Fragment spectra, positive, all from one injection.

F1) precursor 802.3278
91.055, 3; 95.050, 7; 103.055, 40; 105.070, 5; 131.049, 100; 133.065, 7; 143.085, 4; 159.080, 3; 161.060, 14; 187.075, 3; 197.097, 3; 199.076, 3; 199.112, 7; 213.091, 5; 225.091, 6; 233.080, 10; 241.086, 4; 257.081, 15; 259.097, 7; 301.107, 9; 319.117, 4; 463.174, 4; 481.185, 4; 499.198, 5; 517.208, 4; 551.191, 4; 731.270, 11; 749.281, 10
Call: Tentative composition C40H52NO16+. Confidence 0.58. Energy setting: 27.5.
Fragment ions: 749.281 C40H45O14+ (loss of 2 H2O + NH3); 731.270 C40H43O13+ (loss of H9NO3); 551.191 C30H31O10+; 499.198 C27H31O9+; 301.107 C17H17O5+; 259.097 C15H15O4+; 257.081 C15H13O4+; 225.091 C15H13O2+; 213.091 C14H13O2+; 199.112 C14H15O+; 161.060 C10H9O2+; 133.065 C9H9O+; 131.049 C9H7O+; 105.070 C8H9+; 103.055 C8H7+; 95.050 C6H7O+

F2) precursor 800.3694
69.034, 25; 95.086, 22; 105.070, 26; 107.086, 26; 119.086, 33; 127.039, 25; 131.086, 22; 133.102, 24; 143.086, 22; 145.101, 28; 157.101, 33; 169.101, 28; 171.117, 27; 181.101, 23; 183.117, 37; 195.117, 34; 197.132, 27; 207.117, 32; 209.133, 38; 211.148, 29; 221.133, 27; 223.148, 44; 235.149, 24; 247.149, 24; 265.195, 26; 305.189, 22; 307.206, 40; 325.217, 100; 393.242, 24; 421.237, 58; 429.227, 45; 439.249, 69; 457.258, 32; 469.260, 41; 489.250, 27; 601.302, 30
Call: Ion C38H58NO17+, likely [M+NH4]+ of C38H54O17; structure open. Confidence 0.79. Energy setting: 27.5.
Fragment ions: 601.302 C33H45O10+; 489.250 C27H37O8+; 469.260 C28H37O6+; 457.258 C27H37O6+; 439.249 C27H35O5+; 429.227 C25H33O6+; 421.237 C27H33O4+; 325.217 C22H29O2+; 307.206 C22H27O+; 265.195 C20H25+; 247.149 C19H19+; 235.149 C18H19+; 223.148 C17H19+; 221.133 C17H17+; 211.148 C16H19+; 209.133 C16H17+; 207.117 C16H15+; 197.132 C15H17+; 195.117 C15H15+; 183.117 C14H15+; 181.101 C14H13+; 171.117 C13H15+; 169.101 C13H13+; 157.101 C12H13+; 145.101 C11H13+; 143.086 C11H11+; 133.102 C10H13+; 131.086 C10H11+; 127.039 C6H7O3+; 119.086 C9H11+; 107.086 C8H11+; 105.070 C8H9+; 95.086 C7H11+; 69.034 C4H5O+

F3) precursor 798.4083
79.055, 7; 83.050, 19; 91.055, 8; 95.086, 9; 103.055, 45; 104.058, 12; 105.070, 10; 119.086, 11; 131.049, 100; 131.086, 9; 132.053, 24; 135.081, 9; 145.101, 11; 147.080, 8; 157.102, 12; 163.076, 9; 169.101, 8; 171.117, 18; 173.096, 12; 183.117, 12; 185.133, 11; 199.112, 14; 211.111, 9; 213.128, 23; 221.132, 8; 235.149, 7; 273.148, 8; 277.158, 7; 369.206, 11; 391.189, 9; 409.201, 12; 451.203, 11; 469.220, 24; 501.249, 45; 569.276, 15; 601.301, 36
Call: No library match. No formula scored well. Small ions: 171.117 C13H15+, 169.101 C13H13+, 157.102 C12H13+, 145.101 C11H13+, 135.081 C9H11O+, 131.086 C10H11+, 119.086 C9H11+, 105.070 C8H9+, 103.055 C8H7+, 95.086 C7H11+, 91.055 C7H7+, 83.050 C5H7O+, 79.055 C6H7+. Energy setting: 27.5.

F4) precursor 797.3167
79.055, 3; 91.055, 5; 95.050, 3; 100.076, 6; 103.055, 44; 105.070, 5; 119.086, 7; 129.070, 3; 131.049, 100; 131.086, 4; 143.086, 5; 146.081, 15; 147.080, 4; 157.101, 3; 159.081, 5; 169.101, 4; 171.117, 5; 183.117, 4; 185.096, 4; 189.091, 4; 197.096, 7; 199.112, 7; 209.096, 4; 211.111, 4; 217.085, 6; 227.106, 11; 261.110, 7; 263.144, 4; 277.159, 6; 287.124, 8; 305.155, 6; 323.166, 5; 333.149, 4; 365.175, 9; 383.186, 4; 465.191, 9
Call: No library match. No formula scored well. Small ions: 146.081 C6H12NO3+, 119.086 C9H11+, 105.070 C8H9+, 103.055 C8H7+, 100.076 C5H10NO+. Energy setting: 27.5.

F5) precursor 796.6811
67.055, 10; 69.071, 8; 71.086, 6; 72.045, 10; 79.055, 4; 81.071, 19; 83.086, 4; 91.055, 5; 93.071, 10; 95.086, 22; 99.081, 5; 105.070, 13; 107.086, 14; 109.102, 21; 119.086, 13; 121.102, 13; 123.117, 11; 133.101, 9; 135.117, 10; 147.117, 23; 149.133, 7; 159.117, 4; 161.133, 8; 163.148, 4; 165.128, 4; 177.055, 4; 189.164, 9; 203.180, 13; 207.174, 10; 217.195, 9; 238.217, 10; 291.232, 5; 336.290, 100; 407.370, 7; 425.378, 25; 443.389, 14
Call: Tentative composition C51H90NO5+. Confidence 0.59. Energy setting: 27.5.
Fragment ions: 443.389 C30H51O2+; 425.378 C30H49O+; 336.290 C21H38NO2+; 291.232 C19H31O2+; 238.217 C15H28NO+; 217.195 C16H25+; 207.174 C14H23O+; 203.180 C15H23+; 189.164 C14H21+; 163.148 C12H19+; 161.133 C12H17+; 159.117 C12H15+; 149.133 C11H17+; 147.117 C11H15+; 135.117 C10H15+; 133.101 C10H13+; 123.117 C9H15+; 121.102 C9H13+; 119.086 C9H11+; 109.102 C8H13+; 107.086 C8H11+; 105.070 C8H9+; 99.081 C6H11O+; 95.086 C7H11+; 93.071 C7H9+; 91.055 C7H7+; 83.086 C6H11+; 81.071 C6H9+; 79.055 C6H7+; 72.045 C3H6NO+; 71.086 C5H11+; 69.071 C5H9+; 67.055 C5H7+

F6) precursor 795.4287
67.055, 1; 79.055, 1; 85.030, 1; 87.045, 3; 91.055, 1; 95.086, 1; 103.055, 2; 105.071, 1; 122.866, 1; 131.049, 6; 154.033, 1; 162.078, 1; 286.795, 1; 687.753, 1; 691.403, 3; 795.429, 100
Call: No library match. No formula scored well. Small ions: 162.078 C7H8N5+, 105.071 C8H9+, 103.055 C8H7+, 95.086 C7H11+, 91.055 C7H7+, 87.045 C4H7O2+, 79.055 C6H7+. Energy setting: 27.5.

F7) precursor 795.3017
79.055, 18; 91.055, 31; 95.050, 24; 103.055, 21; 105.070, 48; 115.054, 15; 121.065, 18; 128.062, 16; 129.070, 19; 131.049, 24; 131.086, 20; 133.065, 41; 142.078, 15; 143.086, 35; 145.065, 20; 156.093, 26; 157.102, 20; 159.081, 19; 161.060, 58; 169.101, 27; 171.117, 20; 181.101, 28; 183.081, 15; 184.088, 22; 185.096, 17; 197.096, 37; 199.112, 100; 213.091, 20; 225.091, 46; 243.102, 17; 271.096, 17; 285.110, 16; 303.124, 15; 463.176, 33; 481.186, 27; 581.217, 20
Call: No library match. No formula scored well. Small ions: 171.117 C13H15+, 169.101 C13H13+, 157.102 C12H13+, 143.086 C11H11+, 131.086 C10H11+, 129.070 C10H9+, 121.065 C8H9O+, 115.054 C9H7+, 105.070 C8H9+, 103.055 C8H7+, 95.050 C6H7O+, 91.055 C7H7+. Energy setting: 27.5.

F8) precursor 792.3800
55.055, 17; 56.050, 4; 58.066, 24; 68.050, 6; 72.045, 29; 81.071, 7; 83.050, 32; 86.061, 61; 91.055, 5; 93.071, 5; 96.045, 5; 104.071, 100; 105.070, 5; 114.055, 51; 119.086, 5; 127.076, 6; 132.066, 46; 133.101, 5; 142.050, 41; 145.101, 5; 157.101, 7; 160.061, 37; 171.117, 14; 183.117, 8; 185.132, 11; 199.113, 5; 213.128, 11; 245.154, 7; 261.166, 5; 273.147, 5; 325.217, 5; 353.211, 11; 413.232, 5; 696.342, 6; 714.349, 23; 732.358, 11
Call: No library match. No formula scored well. Small ions: 171.117 C13H15+, 157.101 C12H13+, 145.101 C11H13+, 142.050 C6H8NO3+, 132.066 C5H10NO3+, 127.076 C7H11O2+, 119.086 C9H11+, 114.055 C5H8NO2+, 104.071 C4H10NO2+, 96.045 C5H6NO+, 91.055 C7H7+, 86.061 C4H8NO+, 83.050 C5H7O+. Energy setting: 27.5.

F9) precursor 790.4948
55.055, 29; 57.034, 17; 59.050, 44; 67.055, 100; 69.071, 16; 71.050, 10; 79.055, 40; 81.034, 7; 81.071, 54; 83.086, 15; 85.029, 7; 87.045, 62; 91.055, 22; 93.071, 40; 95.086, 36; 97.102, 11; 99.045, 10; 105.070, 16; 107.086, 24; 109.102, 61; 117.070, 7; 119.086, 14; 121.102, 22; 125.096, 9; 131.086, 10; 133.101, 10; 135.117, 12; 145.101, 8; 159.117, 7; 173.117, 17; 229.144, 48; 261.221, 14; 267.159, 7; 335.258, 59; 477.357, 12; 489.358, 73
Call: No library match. No formula scored well. Small ions: 173.117 C9H17O3+, 159.117 C12H15+, 145.101 C11H13+, 135.117 C10H15+, 133.101 C10H13+, 131.086 C10H11+, 125.096 C8H13O+, 121.102 C9H13+, 119.086 C9H11+, 117.070 C9H9+, 109.102 C8H13+, 107.086 C8H11+, 105.070 C8H9+, 99.045 C5H7O2+, 97.102 C7H13+, 95.086 C7H11+, 93.071 C7H9+, 91.055 C7H7+, 87.045 C4H7O2+, 81.071 C6H9+, 81.034 C5H5O+, 79.055 C6H7+. Energy setting: 27.5.

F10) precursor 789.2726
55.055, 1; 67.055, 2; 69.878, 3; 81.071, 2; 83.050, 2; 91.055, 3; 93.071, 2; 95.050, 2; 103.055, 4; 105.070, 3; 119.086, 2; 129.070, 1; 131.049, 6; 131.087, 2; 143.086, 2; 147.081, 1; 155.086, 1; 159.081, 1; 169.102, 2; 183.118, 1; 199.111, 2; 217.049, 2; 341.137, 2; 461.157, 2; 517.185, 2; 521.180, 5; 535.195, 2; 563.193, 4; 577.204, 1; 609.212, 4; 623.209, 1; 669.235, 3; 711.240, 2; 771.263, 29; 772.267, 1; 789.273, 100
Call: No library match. No formula scored well. Losses from the precursor: H2O to 771.263, C6H12O6 to 609.212. Small ions: 169.102 C13H13+, 143.086 C11H11+, 119.086 C9H11+, 105.070 C8H9+, 103.055 C8H7+, 95.050 C6H7O+, 91.055 C7H7+, 83.050 C5H7O+, 81.071 C6H9+. Energy setting: 27.5.

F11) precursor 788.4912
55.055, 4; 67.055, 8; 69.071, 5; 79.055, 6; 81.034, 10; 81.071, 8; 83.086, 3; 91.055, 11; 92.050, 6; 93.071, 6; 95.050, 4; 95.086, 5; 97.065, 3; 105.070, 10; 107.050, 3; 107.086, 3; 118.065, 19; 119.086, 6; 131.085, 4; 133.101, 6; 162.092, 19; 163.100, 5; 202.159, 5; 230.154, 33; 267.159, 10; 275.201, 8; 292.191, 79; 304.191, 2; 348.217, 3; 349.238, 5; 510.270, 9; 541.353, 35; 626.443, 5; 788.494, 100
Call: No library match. No formula scored well. Small ions: 133.101 C10H13+, 119.086 C9H11+, 118.065 C8H8N+, 105.070 C8H9+, 95.086 C7H11+, 95.050 C6H7O+, 93.071 C7H9+, 92.050 C6H6N+, 91.055 C7H7+, 81.071 C6H9+, 81.034 C5H5O+. Energy setting: 27.5.

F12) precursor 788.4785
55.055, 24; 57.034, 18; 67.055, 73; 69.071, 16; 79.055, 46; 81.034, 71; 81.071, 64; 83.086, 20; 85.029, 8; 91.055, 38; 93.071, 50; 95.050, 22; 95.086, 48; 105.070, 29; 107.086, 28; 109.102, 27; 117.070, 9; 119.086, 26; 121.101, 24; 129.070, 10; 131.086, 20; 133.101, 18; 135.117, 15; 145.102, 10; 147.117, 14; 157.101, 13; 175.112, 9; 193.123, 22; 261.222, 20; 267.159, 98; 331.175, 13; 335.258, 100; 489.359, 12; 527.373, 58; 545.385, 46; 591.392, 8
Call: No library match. No formula scored well. Small ions: 157.101 C12H13+, 147.117 C11H15+, 145.102 C11H13+, 135.117 C10H15+, 133.101 C10H13+, 131.086 C10H11+, 129.070 C10H9+, 121.101 C9H13+, 119.086 C9H11+, 117.070 C9H9+, 109.102 C8H13+, 107.086 C8H11+, 105.070 C8H9+, 95.086 C7H11+, 95.050 C6H7O+, 93.071 C7H9+, 91.055 C7H7+, 85.029 C4H5O2+, 83.086 C6H11+, 81.034 C5H5O+, 79.055 C6H7+. Energy setting: 27.5.

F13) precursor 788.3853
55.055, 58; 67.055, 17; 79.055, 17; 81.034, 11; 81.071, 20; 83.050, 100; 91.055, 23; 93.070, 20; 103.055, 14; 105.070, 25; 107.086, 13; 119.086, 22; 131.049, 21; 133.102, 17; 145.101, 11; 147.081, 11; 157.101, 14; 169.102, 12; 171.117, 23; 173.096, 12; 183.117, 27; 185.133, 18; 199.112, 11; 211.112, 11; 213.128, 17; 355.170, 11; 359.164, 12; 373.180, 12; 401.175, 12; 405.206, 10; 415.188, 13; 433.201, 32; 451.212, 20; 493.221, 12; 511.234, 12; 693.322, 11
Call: Tentative composition C41H58NO14+. Confidence 0.60. Energy setting: 27.5.
Fragment ions: 511.234 C29H35O8+; 451.212 C27H31O6+; 433.201 C27H29O5+; 405.206 C26H29O4+; 401.175 C26H25O4+; 373.180 C25H25O3+; 355.170 C25H23O2+; 213.128 C15H17O+; 211.112 C15H15O+; 199.112 C14H15O+; 185.133 C14H17+; 183.117 C14H15+; 173.096 C12H13O+; 171.117 C13H15+; 169.102 C13H13+; 157.101 C12H13+; 147.081 C10H11O+; 145.101 C11H13+; 133.102 C10H13+; 131.049 C9H7O+; 119.086 C9H11+; 107.086 C8H11+; 105.070 C8H9+; 103.055 C8H7+; 93.070 C7H9+; 91.055 C7H7+; 83.050 C5H7O+; 81.071 C6H9+; 81.034 C5H5O+; 79.055 C6H7+; 67.055 C5H7+; 55.055 C4H7+

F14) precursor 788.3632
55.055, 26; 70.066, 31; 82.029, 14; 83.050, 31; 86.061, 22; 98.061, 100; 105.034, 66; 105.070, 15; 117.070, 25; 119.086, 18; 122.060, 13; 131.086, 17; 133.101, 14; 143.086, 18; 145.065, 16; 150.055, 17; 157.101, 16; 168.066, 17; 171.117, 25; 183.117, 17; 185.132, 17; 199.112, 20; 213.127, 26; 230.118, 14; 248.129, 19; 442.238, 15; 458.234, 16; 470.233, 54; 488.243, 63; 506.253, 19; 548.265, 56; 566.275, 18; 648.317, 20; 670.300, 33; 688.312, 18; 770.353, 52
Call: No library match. No formula scored well. Small ions: 168.066 C8H10NO3+, 157.101 C12H13+, 150.055 C8H8NO2+, 143.086 C11H11+, 133.101 C10H13+, 131.086 C10H11+, 122.060 C7H8NO+, 119.086 C9H11+, 117.070 C9H9+, 105.070 C8H9+, 98.061 C5H8NO+, 86.061 C4H8NO+, 83.050 C5H7O+, 82.029 C4H4NO+. Energy setting: 27.5.

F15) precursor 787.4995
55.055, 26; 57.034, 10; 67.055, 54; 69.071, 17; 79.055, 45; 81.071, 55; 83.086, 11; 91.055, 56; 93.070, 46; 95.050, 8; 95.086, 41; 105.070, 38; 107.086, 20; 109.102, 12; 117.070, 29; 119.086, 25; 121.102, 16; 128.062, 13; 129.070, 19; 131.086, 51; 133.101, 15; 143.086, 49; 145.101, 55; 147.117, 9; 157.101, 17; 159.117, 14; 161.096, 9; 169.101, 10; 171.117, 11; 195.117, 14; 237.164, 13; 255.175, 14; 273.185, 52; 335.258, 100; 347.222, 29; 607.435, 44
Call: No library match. No formula scored well. Small ions: 171.117 C13H15+, 169.101 C13H13+, 159.117 C12H15+, 157.101 C12H13+, 147.117 C11H15+, 145.101 C11H13+, 143.086 C11H11+, 133.101 C10H13+, 131.086 C10H11+, 129.070 C10H9+, 121.102 C9H13+, 119.086 C9H11+, 117.070 C9H9+, 109.102 C8H13+, 107.086 C8H11+, 105.070 C8H9+, 95.086 C7H11+, 95.050 C6H7O+, 93.070 C7H9+, 91.055 C7H7+, 83.086 C6H11+, 81.071 C6H9+, 79.055 C6H7+. Energy setting: 27.5.

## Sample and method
Species named by the depositors: Melia azedarach
MS platform: Q Exactive
Dataset: Reference metabolome of Melia azedarach, several tissues, redundant spectra removed
